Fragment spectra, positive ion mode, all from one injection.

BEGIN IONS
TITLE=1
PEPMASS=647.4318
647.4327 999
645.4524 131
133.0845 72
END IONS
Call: Ion formula C32H64NaO11+; adduct and structure open. Another ion of the same compound would help confirm this. tR 9.0 min.

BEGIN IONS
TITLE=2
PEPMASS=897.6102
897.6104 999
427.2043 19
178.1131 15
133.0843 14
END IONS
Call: Ion formula C44H90NaO16+; adduct and structure open. Another ion of the same compound would help confirm this. tR 9.2 min.

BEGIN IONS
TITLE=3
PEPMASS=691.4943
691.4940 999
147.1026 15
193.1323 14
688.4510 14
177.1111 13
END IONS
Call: C35H72NaO11+; most likely C35H72O11 as [M+Na]+. No structure assigned. This scan alone may not settle the call. Estimated probability 0.75. tR 9.4 min.
Chance of each structure for C35H72O11 [M+Na]+: CCCCCCCCCCCCCCCOCCOCCOCCOCCOCCOCCOCCOCCOCCOCCO: 0.32 | CCCCCCCCCCCCCOCCOCCOCCOCCOCCOCCOCCOCCOCCOCCOCC: 0.06 | CCCCCCCCCCCCOCC(C)OCC(C)OCC(C)OCCOCCOCCOCCOCCOCCOCCO: 0.03 | something else: 0.59

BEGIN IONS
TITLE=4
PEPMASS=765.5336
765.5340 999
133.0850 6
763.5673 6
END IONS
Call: Ion formula probably C38H78NaO13+. Another ion of the same compound would help confirm this. Estimated probability 0.72. tR 9.3 min.

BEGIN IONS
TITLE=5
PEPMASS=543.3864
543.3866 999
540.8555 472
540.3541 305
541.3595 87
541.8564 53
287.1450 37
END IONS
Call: Ion formula C28H56NaO8+; adduct and structure open. Another ion of the same compound would help confirm this. tR 10.0 min.

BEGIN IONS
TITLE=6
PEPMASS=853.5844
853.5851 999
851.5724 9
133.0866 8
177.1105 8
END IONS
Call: C42H86NaO15+; most likely C42H86O15 as [M+Na]+. No structure assigned. Another ion of the same compound would help confirm this. Estimated probability 0.84. tR 9.2 min.

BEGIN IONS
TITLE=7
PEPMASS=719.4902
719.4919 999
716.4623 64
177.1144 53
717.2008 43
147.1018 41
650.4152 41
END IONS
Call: Ion formula probably C36H72NaO12+. Another ion of the same compound would help confirm this. tR 9.8 min.

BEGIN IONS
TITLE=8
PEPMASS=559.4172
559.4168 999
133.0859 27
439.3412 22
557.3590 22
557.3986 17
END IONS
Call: Ion formula probably C29H60NaO8+. This scan alone may not settle the call. Estimated probability 0.72. tR 9.6 min.
Chance of each structure for C29H60O8 [M+Na]+: CCCCCCCCCCCCCOCCOCCOCCOCCOCCOCCOCCOCC: 0.23 | CCCCCCCCCCCCCCCOCCOCCOCCOCCOCCOCCOCCO: 0.09 | something else: 0.68

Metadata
Study organism: Homo sapiens
MS platform: maXis
Preparation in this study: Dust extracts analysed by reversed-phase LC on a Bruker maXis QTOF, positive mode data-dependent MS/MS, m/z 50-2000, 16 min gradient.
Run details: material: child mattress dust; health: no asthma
Dataset: Mattress Dust
MassIVE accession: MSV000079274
